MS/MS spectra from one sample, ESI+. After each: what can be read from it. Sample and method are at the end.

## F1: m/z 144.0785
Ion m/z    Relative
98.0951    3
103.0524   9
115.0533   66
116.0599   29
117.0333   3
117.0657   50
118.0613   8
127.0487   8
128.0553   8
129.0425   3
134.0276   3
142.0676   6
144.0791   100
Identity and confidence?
By mass alone: 115.0533 C9H7+. No formula scored well. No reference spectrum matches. RT = 475 s

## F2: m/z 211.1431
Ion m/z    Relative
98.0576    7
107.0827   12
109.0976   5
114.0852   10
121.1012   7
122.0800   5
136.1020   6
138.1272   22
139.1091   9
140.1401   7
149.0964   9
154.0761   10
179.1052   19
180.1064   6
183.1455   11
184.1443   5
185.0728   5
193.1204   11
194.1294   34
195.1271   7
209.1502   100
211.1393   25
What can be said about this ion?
Best ion formula, uncertain: C11H19N2O2+. The call may need more than this one scan. Much of the strong signal is not assigned to this ion. RT = 476 s

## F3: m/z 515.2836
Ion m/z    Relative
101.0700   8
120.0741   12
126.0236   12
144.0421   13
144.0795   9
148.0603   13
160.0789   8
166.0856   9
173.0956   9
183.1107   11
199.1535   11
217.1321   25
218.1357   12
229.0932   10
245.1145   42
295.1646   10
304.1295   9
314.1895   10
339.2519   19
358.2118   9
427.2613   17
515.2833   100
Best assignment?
Losses from the precursor: C6H8O6 to 339.2519. By mass alone: 148.0603 C6H6N5+, 144.0795 C10H10N+, 101.0700 C4H9N2O+. No formula scored well. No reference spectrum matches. RT = 477 s

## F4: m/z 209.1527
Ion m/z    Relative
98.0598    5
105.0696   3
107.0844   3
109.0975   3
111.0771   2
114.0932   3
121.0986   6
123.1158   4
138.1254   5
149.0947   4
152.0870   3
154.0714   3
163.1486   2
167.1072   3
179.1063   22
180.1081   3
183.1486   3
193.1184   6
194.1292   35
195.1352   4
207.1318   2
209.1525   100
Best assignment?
Composition C13H21O2+; not identified further. A better scan would help confirm this. RT = 477 s

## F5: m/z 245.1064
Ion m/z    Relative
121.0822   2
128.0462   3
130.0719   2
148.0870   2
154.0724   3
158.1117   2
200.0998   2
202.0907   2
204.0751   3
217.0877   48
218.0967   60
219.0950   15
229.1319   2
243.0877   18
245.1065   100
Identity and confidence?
Composition C17H13N2+; not identified further. A better scan would help confirm this. RT = 479 s

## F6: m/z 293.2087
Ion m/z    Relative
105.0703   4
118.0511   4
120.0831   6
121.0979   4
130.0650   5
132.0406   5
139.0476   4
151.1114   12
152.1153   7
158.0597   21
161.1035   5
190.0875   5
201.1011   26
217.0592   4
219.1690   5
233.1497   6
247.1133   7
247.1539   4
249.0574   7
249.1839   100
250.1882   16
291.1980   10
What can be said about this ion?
Best ion formula, uncertain: C18H29O3+. A better scan would help confirm this. RT = 486 s

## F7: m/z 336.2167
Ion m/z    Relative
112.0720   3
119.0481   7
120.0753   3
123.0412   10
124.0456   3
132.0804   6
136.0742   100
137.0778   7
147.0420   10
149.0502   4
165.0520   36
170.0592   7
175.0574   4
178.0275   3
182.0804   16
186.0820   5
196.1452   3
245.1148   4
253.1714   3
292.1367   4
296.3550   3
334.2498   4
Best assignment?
[M+H]+ of C19H29NO4; a weak lead is C10:0 N-Acyl Tyrosine, CCCCCCCCCC(=O)NC(Cc1ccc(O)cc1)C(=O)O or something close to it. A better scan would help confirm this. Confidence 0.69. RT = 491 s.
Peaks:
182.0804: C9H12NO3+ (C10H18O lost)
170.0592: C11H8NO+ (C8H22O3 lost)
147.0420: C9H7O2+ (C10H23NO2 lost)
136.0742: C8H10NO+
132.0804: C9H10N+
119.0481: C8H7O+
Candidates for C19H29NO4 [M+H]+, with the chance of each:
C10:0 N-Acyl Tyrosine, CCCCCCCCCC(=O)NC(Cc1ccc(O)cc1)C(=O)O, p=0.39
something else, p=0.61

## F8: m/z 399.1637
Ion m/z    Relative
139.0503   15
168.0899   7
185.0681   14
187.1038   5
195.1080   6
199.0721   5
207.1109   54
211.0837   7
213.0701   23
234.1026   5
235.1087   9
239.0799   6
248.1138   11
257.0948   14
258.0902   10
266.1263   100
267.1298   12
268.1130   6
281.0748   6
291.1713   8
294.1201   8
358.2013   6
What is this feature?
Ion C20H23N4O5+, likely [M+H]+ of C20H22N4O5; structure open. A better scan would help confirm this. Confidence 0.88. RT = 492 s.
Peaks:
294.1201: C17H16N3O2+ (C3H7NO3 lost)
266.1263: C16H16N3O+ (C4H7NO4 lost)
258.0902: C18H12NO+ (C2H11N3O4 lost)
248.1138: C13H16N2O3+•
239.0799: C14H11N2O2+ (C6H12N2O3 lost)
207.1109: C11H15N2O2+ (C9H8N2O3 lost)
195.1080: C5H15N4O4+
Candidates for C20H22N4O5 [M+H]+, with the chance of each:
CC(C)C(NC(=O)c1cc2c(cn1)[nH]c1ccccc12)C(=O)NC(CO)C(=O)O (in silico), p=0.17
something else, p=0.83

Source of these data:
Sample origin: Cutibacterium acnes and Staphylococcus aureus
Acquired on: maXis
Medium: BHI liquid medium
Method: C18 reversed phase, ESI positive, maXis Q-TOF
Material: culture supernatant XAD16 extract
Treatment: coculture
Strain: KPA171202 and JE2
Setting: anaerobic culture
Project: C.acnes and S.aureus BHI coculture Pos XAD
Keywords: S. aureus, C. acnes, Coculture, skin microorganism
